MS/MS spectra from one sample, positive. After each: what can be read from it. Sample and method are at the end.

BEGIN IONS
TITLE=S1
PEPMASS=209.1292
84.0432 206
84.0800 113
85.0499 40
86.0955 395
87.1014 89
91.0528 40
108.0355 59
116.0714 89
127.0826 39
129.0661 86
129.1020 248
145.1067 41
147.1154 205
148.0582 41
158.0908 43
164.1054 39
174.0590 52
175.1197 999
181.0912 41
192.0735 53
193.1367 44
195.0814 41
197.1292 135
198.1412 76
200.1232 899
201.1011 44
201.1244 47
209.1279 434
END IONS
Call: Best ion formula, uncertain: C11H17N2O2+. This ion alone may not settle the call. Some main peaks are unassigned, so the spectrum may be mixed. Retention 0.7 min.

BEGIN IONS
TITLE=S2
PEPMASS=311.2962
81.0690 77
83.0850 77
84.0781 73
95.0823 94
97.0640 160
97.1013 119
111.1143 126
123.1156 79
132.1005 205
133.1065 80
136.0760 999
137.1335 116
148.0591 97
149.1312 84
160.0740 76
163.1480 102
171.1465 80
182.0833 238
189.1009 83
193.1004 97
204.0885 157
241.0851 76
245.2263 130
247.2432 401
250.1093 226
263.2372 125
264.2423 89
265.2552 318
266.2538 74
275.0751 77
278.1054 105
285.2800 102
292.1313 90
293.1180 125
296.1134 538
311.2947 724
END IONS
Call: Composition C20H39O2+; not identified further. Retention 0.8 min.

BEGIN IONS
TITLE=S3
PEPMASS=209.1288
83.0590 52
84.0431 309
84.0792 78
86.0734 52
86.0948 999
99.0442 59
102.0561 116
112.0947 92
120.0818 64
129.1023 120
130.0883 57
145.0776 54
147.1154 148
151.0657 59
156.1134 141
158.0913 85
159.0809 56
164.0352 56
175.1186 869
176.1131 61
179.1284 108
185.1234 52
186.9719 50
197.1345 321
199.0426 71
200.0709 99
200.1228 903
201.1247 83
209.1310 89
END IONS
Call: Best ion formula, uncertain: C11H17N2O2+. This ion alone may not settle the call. Some main peaks are unassigned, so the spectrum may be mixed. Retention 0.7 min.

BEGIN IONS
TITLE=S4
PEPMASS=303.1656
84.0438 213 C4H6NO+
86.0954 275
87.0536 137
110.0702 999
116.0715 375 C5H10NO2+ (C7H13N3O3 lost)
118.0869 167 C5H12NO2+ (C7H11N3O3 lost)
124.0378 120 C4H4N4O+•
127.0841 142
129.1019 255 C6H13N2O+ (C6H10N2O4 lost)
133.0613 665 C4H9N2O3+ (C8H14N2O2 lost)
138.0674 137 C8H10O2+•
141.0661 238 C6H9N2O2+ (C6H14N2O3 lost)
143.1169 253 C7H15N2O+ (C5H8N2O4 lost)
144.1206 160
156.0777 120 C6H10N3O2+ (C6H13NO3 lost)
158.0904 304
159.0750 140
173.1303 177
175.1150 272
183.1130 321 C9H15N2O2+ (C3H8N2O3 lost)
186.0885 599
187.0725 537 C7H11N2O4+ (C5H12N2O lost)
187.1066 405 C8H15N2O3+ (C4H8N2O2 lost)
189.0861 199 C7H13N2O4+ (C5H10N2O lost)
200.1225 142
201.1219 169
203.1050 307 C11H13N3O+•
214.1151 130
215.1014 226 C9H15N2O4+ (C3H8N2O lost)
223.1083 160 C11H15N2O3+ (CH8N2O2 lost)
229.1169 196 C10H17N2O4+ (C2H6N2O lost)
258.1454 213 C11H20N3O4+ (CH3NO lost)
272.1678 123
284.1507 160
285.1417 381
286.1432 371
END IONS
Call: Best ion formula, uncertain: C12H23N4O5+. This spectrum alone may not be enough to confirm it. Retention 0.7 min.

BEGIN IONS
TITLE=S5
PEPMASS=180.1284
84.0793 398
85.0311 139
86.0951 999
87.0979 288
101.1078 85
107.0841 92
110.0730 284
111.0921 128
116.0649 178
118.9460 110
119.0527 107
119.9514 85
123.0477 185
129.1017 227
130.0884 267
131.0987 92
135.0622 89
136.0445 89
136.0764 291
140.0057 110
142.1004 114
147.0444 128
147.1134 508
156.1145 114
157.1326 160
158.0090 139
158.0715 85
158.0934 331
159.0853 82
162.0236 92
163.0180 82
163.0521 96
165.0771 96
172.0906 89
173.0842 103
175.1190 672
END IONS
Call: By mass alone: 136.0764 C8H10NO+, 101.1078 C5H13N2+. Often a marker: 136.0764 (tyrosine immonium); isomers are possible. Retention 0.8 min.

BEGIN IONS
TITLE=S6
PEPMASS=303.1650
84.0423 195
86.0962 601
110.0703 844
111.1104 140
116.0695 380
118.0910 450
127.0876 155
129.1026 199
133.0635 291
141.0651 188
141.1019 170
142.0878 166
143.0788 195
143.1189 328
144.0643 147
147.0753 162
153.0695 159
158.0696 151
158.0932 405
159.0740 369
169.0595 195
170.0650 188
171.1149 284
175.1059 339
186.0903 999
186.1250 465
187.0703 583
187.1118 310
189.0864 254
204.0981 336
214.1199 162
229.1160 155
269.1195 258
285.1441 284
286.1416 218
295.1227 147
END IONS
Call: Formula candidates: C16H23N4S+ (31% of fragment height). By mass alone: 143.1189 C7H15N2O+, 141.0651 C6H9N2O2+, 129.1026 C6H13N2O+, 86.0962 C5H12N+. Often a marker: 86.0962 (leucine or isoleucine immonium); isomers are possible. Retention 0.8 min.

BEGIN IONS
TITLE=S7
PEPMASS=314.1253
84.0803 101 C5H10N+
110.0688 80
114.0553 82 C5H8NO2+
118.8748 77
119.0492 201 C8H7O+ (C7H9N5O2 lost)
126.0935 72
129.1054 70
131.0603 78 C8H7N2+ (C7H9N3O3 lost)
133.0367 85
136.0785 152
137.0785 78
147.0461 107
157.1302 75
160.0775 166
165.0554 166 C9H9O3+ (C6H7N5 lost)
172.0755 97 C11H10NO+ (C4H6N4O2 lost)
185.1254 75
190.0846 118 C9H10N4O+•
200.1065 88 C13H14NO+ (C2H2N4O2 lost)
214.0891 77
217.1216 267 C12H15N3O+•
227.1084 74
248.2474 137
250.0792 96
250.1097 438 C14H12N5+ (CH2O2 + H2O lost)
266.1671 90
267.2760 74
278.1039 243 C15H12N5O+ (2 H2O lost)
279.1078 117
285.2798 153
296.1152 999 C15H14N5O2+ (H2O lost)
297.1219 125 C15H15N5O2+•
298.1161 179
312.1285 153
312.1573 91
314.1255 369 C15H16N5O3+ precursor
END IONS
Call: Best ion formula, uncertain: C15H16N5O3+. Retention 0.7 min.
Possible structures for C15H15N5O3 [M+H]+ (probability): Cc1ccc2nc(NC3=NC(=O)C(CC(=O)O)N3)nc(C)c2c1, p=0.22 | none of these, p=0.78

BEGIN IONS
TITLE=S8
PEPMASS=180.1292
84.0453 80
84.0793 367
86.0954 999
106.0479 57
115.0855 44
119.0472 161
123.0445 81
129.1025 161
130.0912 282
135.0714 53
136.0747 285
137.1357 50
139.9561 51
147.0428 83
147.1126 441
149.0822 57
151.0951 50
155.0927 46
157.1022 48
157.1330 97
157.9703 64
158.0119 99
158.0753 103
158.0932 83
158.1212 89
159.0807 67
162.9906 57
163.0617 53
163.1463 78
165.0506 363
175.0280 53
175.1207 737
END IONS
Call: Not annotated. Retention 0.8 min.

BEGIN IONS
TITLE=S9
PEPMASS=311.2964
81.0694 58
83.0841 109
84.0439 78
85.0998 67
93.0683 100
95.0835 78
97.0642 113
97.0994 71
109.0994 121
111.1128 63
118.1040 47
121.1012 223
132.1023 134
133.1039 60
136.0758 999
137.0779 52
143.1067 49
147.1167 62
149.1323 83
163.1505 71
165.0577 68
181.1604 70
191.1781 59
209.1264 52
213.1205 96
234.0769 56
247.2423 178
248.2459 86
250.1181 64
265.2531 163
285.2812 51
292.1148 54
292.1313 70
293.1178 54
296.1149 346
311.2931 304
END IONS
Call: Best ion formula, uncertain: C20H39O2+. Some main peaks are unassigned, so the spectrum may be mixed. Retention 0.8 min.

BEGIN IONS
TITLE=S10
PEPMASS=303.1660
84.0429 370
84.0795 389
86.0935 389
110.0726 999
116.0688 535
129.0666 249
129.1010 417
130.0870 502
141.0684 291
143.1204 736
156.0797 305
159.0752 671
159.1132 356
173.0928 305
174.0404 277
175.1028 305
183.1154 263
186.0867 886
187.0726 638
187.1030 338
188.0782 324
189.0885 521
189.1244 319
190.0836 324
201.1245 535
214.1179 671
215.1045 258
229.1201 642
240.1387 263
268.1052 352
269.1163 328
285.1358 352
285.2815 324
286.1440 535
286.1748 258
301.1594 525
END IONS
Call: Best ion formula, uncertain: C12H23N4O5+. This spectrum alone may not be enough to confirm it. Retention 0.7 min.

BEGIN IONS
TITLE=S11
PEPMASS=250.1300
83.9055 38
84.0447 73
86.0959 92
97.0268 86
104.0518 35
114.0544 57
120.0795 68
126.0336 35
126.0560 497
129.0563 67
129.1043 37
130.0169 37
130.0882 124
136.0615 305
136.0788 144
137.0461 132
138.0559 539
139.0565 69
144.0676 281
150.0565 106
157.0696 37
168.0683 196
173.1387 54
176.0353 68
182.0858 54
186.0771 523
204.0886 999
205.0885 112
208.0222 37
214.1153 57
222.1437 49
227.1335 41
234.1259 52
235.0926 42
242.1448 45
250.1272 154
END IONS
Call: Composition C10H20NO6+; not identified further. A better scan would help confirm this. Retention 0.7 min.

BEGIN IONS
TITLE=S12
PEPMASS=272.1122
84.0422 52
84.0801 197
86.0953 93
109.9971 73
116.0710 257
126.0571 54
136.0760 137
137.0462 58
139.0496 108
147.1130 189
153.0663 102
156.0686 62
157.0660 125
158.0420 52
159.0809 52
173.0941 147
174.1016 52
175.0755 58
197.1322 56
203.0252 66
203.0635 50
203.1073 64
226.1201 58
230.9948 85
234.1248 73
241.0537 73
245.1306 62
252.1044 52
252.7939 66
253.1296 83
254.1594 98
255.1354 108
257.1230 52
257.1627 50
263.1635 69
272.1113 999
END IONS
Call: Best ion formula, uncertain: C10H19NNaO6+. This ion alone may not settle the call. Retention 0.8 min.

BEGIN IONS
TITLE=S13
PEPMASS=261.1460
84.0435 75 C4H6NO+ (C7H15NO4 lost)
84.0781 90
86.0960 622 C5H12N+ (C6H9NO5 lost)
87.0994 36
118.0863 144 C5H12NO2+ (C6H9NO3 lost)
128.1089 51
129.1027 59 C6H13N2O+ (C5H8O4 lost)
130.0508 61 C5H8NO3+ (C6H13NO2 lost)
130.0881 59
131.0601 131 C8H7N2+ (C3H14O5 lost)
132.1048 48
140.1054 32
143.0810 81 C6H11N2O2+ (C5H10O3 lost)
143.1170 127 C7H15N2O+ (C4H6O4 lost)
144.0983 65
145.0592 105
147.1135 95 C6H15N2O2+ (C5H6O3 lost)
148.0616 312
154.0516 49
164.1098 32
171.1131 169 C8H15N2O2+ (C3H6O3 lost)
175.1187 46
182.1170 209 C10H16NO2+ (CH5NO3 lost)
190.0716 75 C7H12NO5+ (C4H9N lost)
197.1265 55
198.1091 34
200.1294 677 C10H18NO3+ (CH3NO2 lost)
204.1398 44
218.1438 76
228.1243 376
243.1338 62 C11H19N2O4+ (H2O lost)
244.1336 34
246.1349 999
252.1386 37
258.1421 48
261.1463 822 C11H21N2O5+ precursor
END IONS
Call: C11H21N2O5+; most likely C11H20N2O5 as [M+H]+. No structure assigned. Class: Carboxylic acids and derivatives. Retention 0.8 min.

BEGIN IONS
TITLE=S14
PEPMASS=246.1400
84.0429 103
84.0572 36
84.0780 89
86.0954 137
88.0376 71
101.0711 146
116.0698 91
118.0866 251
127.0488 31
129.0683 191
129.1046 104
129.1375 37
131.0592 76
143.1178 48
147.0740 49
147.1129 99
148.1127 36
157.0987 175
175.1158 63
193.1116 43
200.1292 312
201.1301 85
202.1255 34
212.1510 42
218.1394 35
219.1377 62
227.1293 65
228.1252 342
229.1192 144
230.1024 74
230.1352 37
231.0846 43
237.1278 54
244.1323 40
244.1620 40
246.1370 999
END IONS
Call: Neutral losses: H2S to 212.1510. By mass alone: 101.0711 C4H9N2O+, 86.0954 C5H12N+. Often a marker: 86.0954 (leucine or isoleucine immonium); isomers are possible. Retention 0.7 min.

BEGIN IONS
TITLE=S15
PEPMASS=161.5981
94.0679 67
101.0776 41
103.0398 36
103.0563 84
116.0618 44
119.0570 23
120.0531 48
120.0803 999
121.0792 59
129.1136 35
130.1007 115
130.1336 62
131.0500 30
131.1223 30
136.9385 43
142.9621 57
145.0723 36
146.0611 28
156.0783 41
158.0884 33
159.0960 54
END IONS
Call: Unknown. Retention 0.8 min.

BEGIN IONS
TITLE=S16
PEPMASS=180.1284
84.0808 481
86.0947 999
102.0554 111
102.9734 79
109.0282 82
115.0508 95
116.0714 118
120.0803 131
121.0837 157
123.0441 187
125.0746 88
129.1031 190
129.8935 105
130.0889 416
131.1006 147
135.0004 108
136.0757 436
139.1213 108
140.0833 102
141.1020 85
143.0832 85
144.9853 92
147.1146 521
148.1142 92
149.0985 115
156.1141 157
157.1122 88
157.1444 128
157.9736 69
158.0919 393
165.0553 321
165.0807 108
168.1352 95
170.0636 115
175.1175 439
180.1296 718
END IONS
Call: Unknown. Retention 0.7 min.

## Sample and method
Organism: Mus musculus
Mass spectrometer: maXis
Preparation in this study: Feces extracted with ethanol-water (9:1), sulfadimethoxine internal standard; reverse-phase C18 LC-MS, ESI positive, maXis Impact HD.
Extract: ethanol-water (9:1)
Antibiotics: none
Method: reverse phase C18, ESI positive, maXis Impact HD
Genotype: Iga knockout
Time: 11 months
Health: obese no IgA
Strain: C57Bl/6
Treatment: high-fat diet
Material: feces
Project: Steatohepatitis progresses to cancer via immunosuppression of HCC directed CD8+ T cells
